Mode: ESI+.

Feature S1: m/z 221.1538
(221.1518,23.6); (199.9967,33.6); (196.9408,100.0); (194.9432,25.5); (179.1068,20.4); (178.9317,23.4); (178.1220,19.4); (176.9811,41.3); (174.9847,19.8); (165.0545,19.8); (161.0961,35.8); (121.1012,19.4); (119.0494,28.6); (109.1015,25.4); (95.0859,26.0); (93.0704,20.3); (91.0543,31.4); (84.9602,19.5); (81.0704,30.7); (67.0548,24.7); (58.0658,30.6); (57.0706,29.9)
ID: Tentative composition C14H21O2+. The call may need more than this one scan. Estimated probability 0.62. Observed at 0.8 min.
Fragment ions: 57.0706 = C4H9+ | 67.0548 = C5H7+ | 81.0704 = C6H9+ | 91.0543 = C7H7+ | 93.0704 = C7H9+ | 95.0859 = C7H11+ | 109.1015 = C8H13+ | 119.0494 = C8H7O+ | 121.1012 = C9H13+ | 161.0961 = C11H13O+ | 179.1068 = C11H15O2+ | 221.1518 = precursor

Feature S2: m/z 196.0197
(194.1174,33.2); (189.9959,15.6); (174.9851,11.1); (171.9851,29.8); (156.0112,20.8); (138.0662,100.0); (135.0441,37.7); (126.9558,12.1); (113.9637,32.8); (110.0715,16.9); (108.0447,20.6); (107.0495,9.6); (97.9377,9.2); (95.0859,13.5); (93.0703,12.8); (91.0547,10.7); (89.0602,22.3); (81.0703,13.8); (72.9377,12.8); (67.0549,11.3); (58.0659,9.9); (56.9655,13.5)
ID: Small ions: 108.0447 C6H6NO+. Observed at 2.2 min.

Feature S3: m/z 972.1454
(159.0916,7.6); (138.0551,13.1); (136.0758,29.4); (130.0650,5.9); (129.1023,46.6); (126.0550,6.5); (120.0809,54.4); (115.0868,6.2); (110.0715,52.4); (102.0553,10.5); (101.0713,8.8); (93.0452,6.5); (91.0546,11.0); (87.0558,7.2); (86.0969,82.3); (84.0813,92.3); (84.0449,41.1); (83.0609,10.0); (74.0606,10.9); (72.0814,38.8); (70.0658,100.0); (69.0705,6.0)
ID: Small ions: 159.0916 C10H11N2+, 138.0551 C7H8NO2+, 136.0758 C8H10NO+, 130.0650 C9H8N+, 129.1023 C6H13N2O+, 126.0550 C6H8NO2+, 120.0809 C8H10N+, 115.0868 C5H11N2O+, 110.0715 C5H8N3+, 102.0553 C4H8NO2+, 101.0713 C4H9N2O+, 93.0452 C5H5N2+, 91.0546 C7H7+, 87.0558 C3H7N2O+, 86.0969 C5H12N+, 84.0813 C5H10N+, 84.0449 C4H6NO+, 83.0609 C4H7N2+. Observed at 2.5 min.

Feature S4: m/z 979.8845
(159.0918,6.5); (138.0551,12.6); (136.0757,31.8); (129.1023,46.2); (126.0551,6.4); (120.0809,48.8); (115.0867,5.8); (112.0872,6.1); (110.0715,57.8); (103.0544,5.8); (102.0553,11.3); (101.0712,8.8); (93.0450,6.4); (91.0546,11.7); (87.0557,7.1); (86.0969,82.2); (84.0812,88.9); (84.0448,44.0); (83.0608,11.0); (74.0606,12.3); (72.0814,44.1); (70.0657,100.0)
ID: Small ions: 159.0918 C10H11N2+, 138.0551 C7H8NO2+, 136.0757 C8H10NO+, 129.1023 C6H13N2O+, 126.0551 C6H8NO2+, 120.0809 C8H10N+, 115.0867 C5H11N2O+, 112.0872 C5H10N3+, 110.0715 C5H8N3+, 103.0544 C8H7+, 102.0553 C4H8NO2+, 101.0712 C4H9N2O+, 93.0450 C5H5N2+, 91.0546 C7H7+, 87.0557 C3H7N2O+, 86.0969 C5H12N+, 84.0812 C5H10N+, 84.0448 C4H6NO+, 83.0608 C4H7N2+, 74.0606 C3H8NO+. Observed at 2.4 min.

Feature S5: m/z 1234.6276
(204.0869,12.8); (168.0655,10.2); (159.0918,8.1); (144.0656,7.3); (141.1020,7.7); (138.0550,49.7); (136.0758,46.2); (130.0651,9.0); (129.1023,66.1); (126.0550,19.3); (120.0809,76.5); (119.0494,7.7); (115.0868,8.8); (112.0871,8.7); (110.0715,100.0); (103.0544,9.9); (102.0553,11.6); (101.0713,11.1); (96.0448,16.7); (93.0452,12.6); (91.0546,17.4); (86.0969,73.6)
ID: Small ions: 168.0655 C8H10NO3+, 159.0918 C10H11N2+, 144.0656 C6H10NO3+, 141.1020 C7H13N2O+, 138.0550 C7H8NO2+, 136.0758 C8H10NO+, 130.0651 C9H8N+, 129.1023 C6H13N2O+, 126.0550 C6H8NO2+, 120.0809 C8H10N+, 115.0868 C5H11N2O+, 112.0871 C5H10N3+, 110.0715 C5H8N3+, 103.0544 C8H7+, 102.0553 C4H8NO2+, 101.0713 C4H9N2O+, 96.0448 C5H6NO+, 93.0452 C5H5N2+, 91.0546 C7H7+, 86.0969 C5H12N+. Observed at 2.5 min.

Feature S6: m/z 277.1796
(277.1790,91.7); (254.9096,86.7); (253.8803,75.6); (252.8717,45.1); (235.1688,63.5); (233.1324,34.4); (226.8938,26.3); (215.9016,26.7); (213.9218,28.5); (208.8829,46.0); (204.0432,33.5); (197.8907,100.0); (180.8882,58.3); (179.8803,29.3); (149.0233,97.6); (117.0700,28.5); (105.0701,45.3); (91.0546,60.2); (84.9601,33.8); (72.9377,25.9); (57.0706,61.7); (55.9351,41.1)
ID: Neutral losses: C2H2O to 235.1688. Small ions: 117.0700 C9H9+, 105.0701 C8H9+, 91.0546 C7H7+. Observed at 0.5 min.

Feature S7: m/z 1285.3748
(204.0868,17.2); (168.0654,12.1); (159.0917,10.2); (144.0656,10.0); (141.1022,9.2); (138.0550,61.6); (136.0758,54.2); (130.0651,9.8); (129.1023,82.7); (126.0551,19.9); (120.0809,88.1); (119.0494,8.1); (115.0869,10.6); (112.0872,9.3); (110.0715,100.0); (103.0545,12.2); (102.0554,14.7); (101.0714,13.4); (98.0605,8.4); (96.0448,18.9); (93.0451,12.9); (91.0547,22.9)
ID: Small ions: 168.0654 C8H10NO3+, 159.0917 C10H11N2+, 144.0656 C6H10NO3+, 141.1022 C7H13N2O+, 138.0550 C7H8NO2+, 136.0758 C8H10NO+, 130.0651 C9H8N+, 129.1023 C6H13N2O+, 126.0551 C6H8NO2+, 120.0809 C8H10N+, 115.0869 C5H11N2O+, 112.0872 C5H10N3+, 110.0715 C5H8N3+, 103.0545 C8H7+, 102.0554 C4H8NO2+, 101.0714 C4H9N2O+, 98.0605 C5H8NO+, 96.0448 C5H6NO+, 93.0451 C5H5N2+, 91.0547 C7H7+. Observed at 2.5 min.

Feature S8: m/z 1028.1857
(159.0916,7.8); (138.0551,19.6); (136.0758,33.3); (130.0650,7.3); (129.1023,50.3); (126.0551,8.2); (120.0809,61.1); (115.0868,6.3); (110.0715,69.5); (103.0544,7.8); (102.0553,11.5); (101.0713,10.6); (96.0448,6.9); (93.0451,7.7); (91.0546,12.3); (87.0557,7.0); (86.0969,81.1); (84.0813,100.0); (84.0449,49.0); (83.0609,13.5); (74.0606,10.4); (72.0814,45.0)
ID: Small ions: 159.0916 C10H11N2+, 138.0551 C7H8NO2+, 136.0758 C8H10NO+, 130.0650 C9H8N+, 129.1023 C6H13N2O+, 126.0551 C6H8NO2+, 120.0809 C8H10N+, 115.0868 C5H11N2O+, 110.0715 C5H8N3+, 103.0544 C8H7+, 102.0553 C4H8NO2+, 101.0713 C4H9N2O+, 96.0448 C5H6NO+, 93.0451 C5H5N2+, 91.0546 C7H7+, 87.0557 C3H7N2O+, 86.0969 C5H12N+, 84.0813 C5H10N+, 84.0449 C4H6NO+, 83.0609 C4H7N2+, 74.0606 C3H8NO+. Observed at 2.5 min.

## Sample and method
Species: Mus musculus
Mass spectrometer: Q Exactive
Method: C8 column, positive mode, Q Exactive
Run type: standard
Data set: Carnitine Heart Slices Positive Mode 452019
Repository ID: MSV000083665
